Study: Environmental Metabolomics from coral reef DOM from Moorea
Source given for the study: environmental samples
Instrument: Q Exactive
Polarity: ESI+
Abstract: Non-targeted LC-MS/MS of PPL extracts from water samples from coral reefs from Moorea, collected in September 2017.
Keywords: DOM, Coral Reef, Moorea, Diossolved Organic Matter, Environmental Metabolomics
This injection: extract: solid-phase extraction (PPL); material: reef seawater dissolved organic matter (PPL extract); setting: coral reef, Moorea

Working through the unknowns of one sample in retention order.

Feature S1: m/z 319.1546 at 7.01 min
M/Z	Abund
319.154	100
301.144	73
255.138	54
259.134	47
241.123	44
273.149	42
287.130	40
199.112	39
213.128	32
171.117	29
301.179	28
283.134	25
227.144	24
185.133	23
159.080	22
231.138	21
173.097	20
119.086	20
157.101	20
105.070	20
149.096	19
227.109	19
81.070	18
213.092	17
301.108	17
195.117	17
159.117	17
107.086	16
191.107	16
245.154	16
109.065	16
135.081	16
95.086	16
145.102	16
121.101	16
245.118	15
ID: Low-mass fragments fit 171.117 C13H15+, 159.117 C12H15+, 159.080 C11H11O+, 157.101 C12H13+, 149.096 C10H13O+, 145.102 C11H13+, 135.081 C9H11O+, 121.101 C9H13+, 119.086 C9H11+, 109.065 C7H9O+, 107.086 C8H11+, 105.070 C8H9+, 95.086 C7H11+, 81.070 C6H9+. Formula: undetermined. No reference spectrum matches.

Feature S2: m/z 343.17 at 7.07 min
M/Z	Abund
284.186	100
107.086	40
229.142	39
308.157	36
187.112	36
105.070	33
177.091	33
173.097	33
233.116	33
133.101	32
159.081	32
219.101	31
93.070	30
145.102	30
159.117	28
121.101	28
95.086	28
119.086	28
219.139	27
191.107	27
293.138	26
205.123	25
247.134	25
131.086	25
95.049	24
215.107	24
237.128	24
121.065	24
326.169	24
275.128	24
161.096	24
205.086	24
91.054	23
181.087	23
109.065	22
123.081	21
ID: Low-mass fragments fit 159.117 C12H15+, 145.102 C11H13+, 133.101 C10H13+, 131.086 C10H11+, 123.081 C8H11O+, 121.101 C9H13+, 121.065 C8H9O+, 119.086 C9H11+, 109.065 C7H9O+, 107.086 C8H11+, 105.070 C8H9+, 95.086 C7H11+, 95.049 C6H7O+, 93.070 C7H9+, 91.054 C7H7+. Often a marker: 91.054 (benzyl or tropylium); isomers are possible. Formula: undetermined. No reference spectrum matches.

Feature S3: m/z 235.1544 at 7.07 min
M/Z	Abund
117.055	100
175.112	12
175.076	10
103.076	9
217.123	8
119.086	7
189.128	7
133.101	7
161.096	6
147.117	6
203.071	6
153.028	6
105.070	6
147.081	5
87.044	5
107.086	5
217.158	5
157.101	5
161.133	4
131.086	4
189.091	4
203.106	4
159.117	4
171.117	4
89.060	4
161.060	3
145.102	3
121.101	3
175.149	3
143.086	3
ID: Low-mass fragments fit 117.055 C5H9O3+, 103.076 C5H11O2+. Formula: undetermined. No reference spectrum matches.
